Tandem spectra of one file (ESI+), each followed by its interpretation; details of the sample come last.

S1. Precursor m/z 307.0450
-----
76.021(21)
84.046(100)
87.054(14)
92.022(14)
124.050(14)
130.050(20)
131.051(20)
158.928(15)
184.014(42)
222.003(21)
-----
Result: Small ions: 87.054 C3H7N2O+, 84.046 C4H6NO+. Often a marker: 84.046 (glutamate or glutamine fragment); isomers are possible. Eluted at 0.4 min.

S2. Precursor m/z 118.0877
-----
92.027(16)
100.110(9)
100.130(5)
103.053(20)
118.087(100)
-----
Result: Tentative composition C5H12NO2+. A better scan would help confirm this. Eluted at 0.4 min.

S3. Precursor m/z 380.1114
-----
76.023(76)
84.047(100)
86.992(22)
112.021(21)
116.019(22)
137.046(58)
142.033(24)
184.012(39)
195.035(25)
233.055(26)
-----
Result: Candidate ion formulas, none certain: C17H22N3O3S2+ (92% of fragment height). Small ions: 84.047 C4H6NO+. Often a marker: 84.047 (glutamate or glutamine fragment); isomers are possible. Eluted at 0.7 min.

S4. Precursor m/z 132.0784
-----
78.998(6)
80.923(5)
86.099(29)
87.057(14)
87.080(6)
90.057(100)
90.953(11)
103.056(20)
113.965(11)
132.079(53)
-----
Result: [M+H]+ of C4H9N3O2, probably Creatine, CN(CC(=O)O)C(=N)N. Class: Carboxylic acids and derivatives. A better scan would help confirm this. Eluted at 0.8 min.
Chance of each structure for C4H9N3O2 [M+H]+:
- 0.79 Creatine, CN(CC(=O)O)C(=N)N
- 0.03 2-carbamimidamidopropanoic acid, CC(NC(=N)N)C(=O)O
- 0.18 none of these
Fragment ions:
- 87.057 C3H7N2O+
- 90.057 C3H8NO2+
- 132.079 precursor

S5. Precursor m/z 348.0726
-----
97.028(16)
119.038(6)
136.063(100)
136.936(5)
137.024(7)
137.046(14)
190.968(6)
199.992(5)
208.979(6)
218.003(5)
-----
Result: [M+H]+ of C10H14N5O7P; best candidate, uncertain: adenosine 5'-monophosphate, Nc1ncnc2c1ncn2C1OC(COP(=O)(O)O)C(O)C1O. Class: Purine nucleotides. Eluted at 1.0 min.
Chance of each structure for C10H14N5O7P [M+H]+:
- 0.60 adenosine 5'-monophosphate, Nc1ncnc2c1ncn2C1OC(COP(=O)(O)O)C(O)C1O
- 0.08 Alpha-adenosine monophosphate, Nc1ncnc2ncn(C3OC(COP(=O)(O)O)C(O)C3O)c12
- 0.08 2'-Adenylic acid, Nc1ncnc2c1ncn2C1OC(CO)C(O)C1OP(=O)(O)O
- 0.06 7-(5-O-phosphono-ribofuranosyl)-7H-purin-2-amine, N=c1nc2ncn(C3OC(COP(=O)(O)O)C(O)C3O)c2c[nH]1
- 0.04 3'-AMP, Nc1ncnc2c1ncn2C1OC(CO)C(OP(=O)(O)O)C1O
- 0.14 none of these
Fragment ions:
- 97.028 C5H5O2+

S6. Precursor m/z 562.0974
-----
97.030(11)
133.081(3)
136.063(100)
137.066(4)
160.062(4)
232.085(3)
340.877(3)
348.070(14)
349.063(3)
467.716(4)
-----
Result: [M+H]+ of C15H25N5O14P2, probably Nc1ncnc2c1ncn2C1OC(COP(=O)(O)OP(=O)(O)OCC(O)C(O)C(O)CO)C(O)C1O. Class: Purine nucleotides. Eluted at 1.0 min.
Chance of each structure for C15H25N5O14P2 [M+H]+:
- 0.70 Nc1ncnc2c1ncn2C1OC(COP(=O)(O)OP(=O)(O)OCC(O)C(O)C(O)CO)C(O)C1O
- 0.30 none of these
Fragment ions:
- 97.030 C5H5O2+

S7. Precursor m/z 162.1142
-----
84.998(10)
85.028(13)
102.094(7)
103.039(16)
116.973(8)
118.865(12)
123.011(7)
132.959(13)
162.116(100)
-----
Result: The ion is C7H16NO3+. Eluted at 1.0 min.

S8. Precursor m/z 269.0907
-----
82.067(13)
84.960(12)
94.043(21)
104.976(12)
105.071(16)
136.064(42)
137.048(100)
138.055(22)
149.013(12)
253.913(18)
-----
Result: Ion C10H13N4O5+, likely [M+H]+ of C10H12N4O5; structure open. A better scan would help confirm this. Eluted at 1.2 min.
Chance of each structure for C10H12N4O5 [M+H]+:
- 0.24 Inosine, O=c1nc[nH]c2c1ncn2C1OC(CO)C(O)C1O
- 0.05 Allopurinol riboside, OCC1OC(n2ncc3c(O)ncnc32)C(O)C1O
- 0.71 none of these
Fragment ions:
- 82.067 C5H8N+
- 105.071 C8H9+
- 137.048 C5H5N4O+

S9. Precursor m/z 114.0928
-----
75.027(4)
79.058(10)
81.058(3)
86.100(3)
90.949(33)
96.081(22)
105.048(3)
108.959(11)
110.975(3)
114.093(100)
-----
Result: Tentative composition C6H12NO+. A better scan would help confirm this. Eluted at 1.6 min.

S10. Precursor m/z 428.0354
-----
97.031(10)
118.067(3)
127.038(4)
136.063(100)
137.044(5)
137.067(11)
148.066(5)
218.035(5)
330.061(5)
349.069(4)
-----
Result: [M+H]+ of C10H15N5O10P2; a weak lead is Adenosine 5'-diphosphate, Nc1ncnc2c1ncn2C1OC(COP(=O)(O)OP(=O)(O)O)C(O)C1O or something close to it. Class: Purine nucleotides. Eluted at 1.7 min.
Chance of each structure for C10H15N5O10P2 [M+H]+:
- 0.26 Adenosine 5'-diphosphate, Nc1ncnc2c1ncn2C1OC(COP(=O)(O)OP(=O)(O)O)C(O)C1O
- 0.09 Adenosine 3',5'-diphosphate, Nc1ncnc2c1ncn2C1OC(COP(=O)(O)O)C(OP(=O)(O)O)C1O
- 0.07 adenosine-2'-5'-diphosphate, Nc1ncnc2c1ncn2C1OC(COP(=O)(O)O)C(O)C1OP(=O)(O)O
- 0.58 none of these
Fragment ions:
- 97.031 C5H5O2+
- 330.061 C10H13N5O6P+

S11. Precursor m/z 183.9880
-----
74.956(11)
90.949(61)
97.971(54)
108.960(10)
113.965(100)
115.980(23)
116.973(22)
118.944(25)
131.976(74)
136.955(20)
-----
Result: Reads as inorganic or metal-containing ion. Eluted at 1.7 min.

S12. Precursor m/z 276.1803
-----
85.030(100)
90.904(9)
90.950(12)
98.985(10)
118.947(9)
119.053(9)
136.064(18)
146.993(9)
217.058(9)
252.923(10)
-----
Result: Tentative composition C13H26NO5+. A better scan would help confirm this. Eluted at 1.9 min.
Fragment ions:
- 85.030 C4H5O2+

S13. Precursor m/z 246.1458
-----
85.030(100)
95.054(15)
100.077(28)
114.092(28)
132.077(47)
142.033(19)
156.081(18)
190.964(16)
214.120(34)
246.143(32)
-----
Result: Candidate ion formulas, none certain: C10H20N3O4+ (55% of fragment height). Neutral losses: CH4O to 214.120. Small ions: 85.030 C4H5O2+. Eluted at 2.2 min.

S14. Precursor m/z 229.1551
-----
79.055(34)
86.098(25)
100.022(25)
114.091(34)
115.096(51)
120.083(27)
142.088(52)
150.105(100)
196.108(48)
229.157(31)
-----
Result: Tentative composition C11H21N2O3+. A better scan would help confirm this. Eluted at 2.2 min.
Chance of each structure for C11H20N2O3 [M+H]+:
- 0.10 Leucylproline, CC(C)CC(N)C(=O)N1CCCC1C(=O)O
- 0.03 H-Ile-Pro-OH, CCC(C)C(N)C(=O)N1CCCC1C(=O)O
- 0.87 none of these
Fragment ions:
- 79.055 C6H7+
- 86.098 C5H12N+
- 114.091 C6H12NO+
- 120.083 C8H10N+
- 142.088 C7H12NO2+
- 229.157 precursor

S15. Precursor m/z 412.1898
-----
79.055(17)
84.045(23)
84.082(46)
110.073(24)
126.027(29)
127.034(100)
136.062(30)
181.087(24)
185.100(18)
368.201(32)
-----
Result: Neutral losses: CO2 to 368.201. Small ions: 84.082 C5H10N+. Often a marker: 84.082 (lysine or pipecolate immonium); isomers are possible. Eluted at 2.2 min.

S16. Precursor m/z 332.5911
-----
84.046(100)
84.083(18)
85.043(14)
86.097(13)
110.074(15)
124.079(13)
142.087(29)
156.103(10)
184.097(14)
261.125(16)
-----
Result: Small ions: 86.097 C5H12N+, 84.083 C5H10N+, 84.046 C4H6NO+. Often a marker: 84.083 (lysine or pipecolate immonium), 84.046 (glutamate or glutamine fragment); isomers are possible. Eluted at 2.2 min.

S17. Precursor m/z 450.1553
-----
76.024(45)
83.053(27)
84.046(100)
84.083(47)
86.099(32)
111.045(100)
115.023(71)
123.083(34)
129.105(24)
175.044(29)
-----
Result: Ion C17H28N3O9S+, likely [M+H]+ of C17H27N3O9S; structure open. Class: Carboxylic acids and derivatives. Eluted at 2.2 min.
Fragment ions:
- 76.024 C2H6NS+
- 84.046 C4H6NO+
- 84.083 C5H10N+
- 86.099 C5H12N+
- 111.045 C6H7O2+
- 115.023 C5H7OS+
- 123.083 C8H11O+
- 129.105 C6H13N2O+
- 175.044 C7H11O3S+

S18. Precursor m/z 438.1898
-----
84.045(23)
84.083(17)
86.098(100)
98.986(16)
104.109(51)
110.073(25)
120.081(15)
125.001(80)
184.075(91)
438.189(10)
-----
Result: A weak lead: LPC 10:3;O2, C18H32NO9P, [M+H]+. Eluted at 2.2 min.
Fragment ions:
- 84.045 C4H6NO+
- 84.083 C5H10N+
- 86.098 C5H12N+
- 98.986 H4O4P+
- 104.109 C5H14NO+
- 120.081 C8H10N+
- 125.001 C2H6O4P+
- 184.075 C5H15NO4P+
- 438.189 precursor

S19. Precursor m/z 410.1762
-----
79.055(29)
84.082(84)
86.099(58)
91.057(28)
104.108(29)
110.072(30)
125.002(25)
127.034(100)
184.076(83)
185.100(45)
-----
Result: Candidate ion formulas, none certain: C19H28N3O5S+ (100% of fragment height). Small ions: 104.108 C5H14NO+, 86.099 C5H12N+, 84.082 C5H10N+. Often a marker: 104.108 (choline), 84.082 (lysine or pipecolate immonium); isomers are possible. Eluted at 2.2 min.

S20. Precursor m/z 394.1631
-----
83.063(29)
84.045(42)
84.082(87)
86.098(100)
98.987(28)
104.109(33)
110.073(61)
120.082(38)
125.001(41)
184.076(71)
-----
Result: Small ions: 104.109 C5H14NO+, 86.098 C5H12N+, 84.082 C5H10N+. Often a marker: 104.109 (choline), 84.082 (lysine or pipecolate immonium); isomers are possible. Eluted at 2.2 min.

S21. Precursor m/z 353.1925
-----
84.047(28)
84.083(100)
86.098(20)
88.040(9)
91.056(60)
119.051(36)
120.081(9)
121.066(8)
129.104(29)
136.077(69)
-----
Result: Candidate ion formulas, none certain: C14H29N2O8+ (87% of fragment height). Small ions: 88.040 C3H6NO2+, 86.098 C5H12N+, 84.083 C5H10N+, 84.047 C4H6NO+. Often a marker: 86.098 (leucine or isoleucine immonium), 84.083 (lysine or pipecolate immonium), 84.047 (glutamate or glutamine fragment); isomers are possible. Eluted at 2.2 min.

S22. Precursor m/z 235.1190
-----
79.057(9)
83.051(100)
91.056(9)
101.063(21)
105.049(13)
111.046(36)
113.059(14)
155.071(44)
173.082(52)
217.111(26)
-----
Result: [M+H]+ of C10H18O6; best candidate, uncertain: bis(2-hydroxyethyl) hexanedioate, O=C(CCCCC(=O)OCCO)OCCO. Class: Fatty Acyls. Eluted at 2.3 min.
Chance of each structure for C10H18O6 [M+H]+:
- 0.65 bis(2-hydroxyethyl) hexanedioate, O=C(CCCCC(=O)OCCO)OCCO
- 0.35 none of these
Fragment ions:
- 79.057 C6H7+
- 83.051 C5H7O+
- 91.056 C7H7+
- 111.046 C6H7O2+
- 113.059 C6H9O2+
- 155.071 C8H11O3+
- 173.082 C8H13O4+
- 217.111 C10H17O5+

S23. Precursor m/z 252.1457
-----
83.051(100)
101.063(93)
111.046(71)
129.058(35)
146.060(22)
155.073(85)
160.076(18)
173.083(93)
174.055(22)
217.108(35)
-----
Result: Tentative composition C10H22NO6+. Another ion of the same compound would help confirm this. Eluted at 2.3 min.
Fragment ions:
- 83.051 C5H7O+
- 111.046 C6H7O2+
- 155.073 C8H11O3+
- 173.083 C8H13O4+
- 217.108 C10H17O5+

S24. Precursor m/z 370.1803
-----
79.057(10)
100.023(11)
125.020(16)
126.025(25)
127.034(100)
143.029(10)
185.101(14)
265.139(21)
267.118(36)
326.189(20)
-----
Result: Candidate ion formulas, none certain: C17H28N3O4S+ (96% of fragment height). Small ions: 79.057 C6H7+. Eluted at 2.4 min.

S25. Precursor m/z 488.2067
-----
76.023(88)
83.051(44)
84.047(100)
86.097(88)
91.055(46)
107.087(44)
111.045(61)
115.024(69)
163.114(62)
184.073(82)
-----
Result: Small ions: 86.097 C5H12N+, 84.047 C4H6NO+. Often a marker: 84.047 (glutamate or glutamine fragment); isomers are possible. Eluted at 2.4 min.

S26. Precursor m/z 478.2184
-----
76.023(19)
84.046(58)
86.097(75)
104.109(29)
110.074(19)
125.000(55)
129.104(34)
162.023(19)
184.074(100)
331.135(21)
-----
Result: Small ions: 104.109 C5H14NO+, 86.097 C5H12N+, 84.046 C4H6NO+. Often a marker: 104.109 (choline), 84.046 (glutamate or glutamine fragment); isomers are possible. Eluted at 2.4 min.

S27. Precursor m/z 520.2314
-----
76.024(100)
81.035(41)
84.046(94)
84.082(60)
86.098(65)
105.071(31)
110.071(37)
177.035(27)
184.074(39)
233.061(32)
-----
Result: Small ions: 86.098 C5H12N+, 84.082 C5H10N+, 84.046 C4H6NO+. Often a marker: 84.082 (lysine or pipecolate immonium), 84.046 (glutamate or glutamine fragment); isomers are possible. Eluted at 2.4 min.

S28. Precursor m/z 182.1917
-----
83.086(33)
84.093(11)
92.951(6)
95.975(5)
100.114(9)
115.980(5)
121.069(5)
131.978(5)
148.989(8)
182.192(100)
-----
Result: Tentative composition C12H24N+. Eluted at 2.4 min.

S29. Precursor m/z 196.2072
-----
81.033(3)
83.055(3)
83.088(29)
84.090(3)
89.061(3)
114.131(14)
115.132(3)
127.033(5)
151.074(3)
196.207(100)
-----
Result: The ion is C13H26N+. A better scan would help confirm this. Eluted at 2.4 min.

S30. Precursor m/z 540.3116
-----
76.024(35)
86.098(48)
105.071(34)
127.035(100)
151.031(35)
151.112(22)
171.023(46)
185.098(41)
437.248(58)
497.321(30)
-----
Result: Small ions: 86.098 C5H12N+. Often a marker: 86.098 (leucine or isoleucine immonium); isomers are possible. Eluted at 2.5 min.

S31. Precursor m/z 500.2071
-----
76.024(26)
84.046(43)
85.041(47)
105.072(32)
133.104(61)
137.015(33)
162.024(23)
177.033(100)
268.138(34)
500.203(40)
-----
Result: Small ions: 85.041 C3H5N2O+, 84.046 C4H6NO+. Often a marker: 84.046 (glutamate or glutamine fragment); isomers are possible. Eluted at 2.5 min.

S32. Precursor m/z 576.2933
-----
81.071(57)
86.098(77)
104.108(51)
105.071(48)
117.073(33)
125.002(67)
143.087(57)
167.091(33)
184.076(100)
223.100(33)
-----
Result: Small ions: 104.108 C5H14NO+, 86.098 C5H12N+. Often a marker: 104.108 (choline); isomers are possible. Eluted at 2.6 min.

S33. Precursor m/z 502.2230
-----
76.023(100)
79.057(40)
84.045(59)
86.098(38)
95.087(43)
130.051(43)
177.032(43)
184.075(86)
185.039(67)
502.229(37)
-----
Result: Small ions: 95.087 C7H11+, 86.098 C5H12N+, 79.057 C6H7+. Eluted at 2.6 min.

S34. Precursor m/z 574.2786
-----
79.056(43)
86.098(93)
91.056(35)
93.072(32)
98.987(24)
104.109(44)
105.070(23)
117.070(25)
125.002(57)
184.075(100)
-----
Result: Small ions: 104.109 C5H14NO+, 93.072 C7H9+, 86.098 C5H12N+, 79.056 C6H7+. Often a marker: 104.109 (choline); isomers are possible. Eluted at 2.6 min.

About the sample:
Sample origin: Mus musculus
MS platform: maXis
Preparation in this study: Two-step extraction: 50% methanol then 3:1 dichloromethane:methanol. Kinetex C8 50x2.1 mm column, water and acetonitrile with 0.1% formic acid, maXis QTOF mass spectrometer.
Health: uninfected control
Material: heart tissue
Data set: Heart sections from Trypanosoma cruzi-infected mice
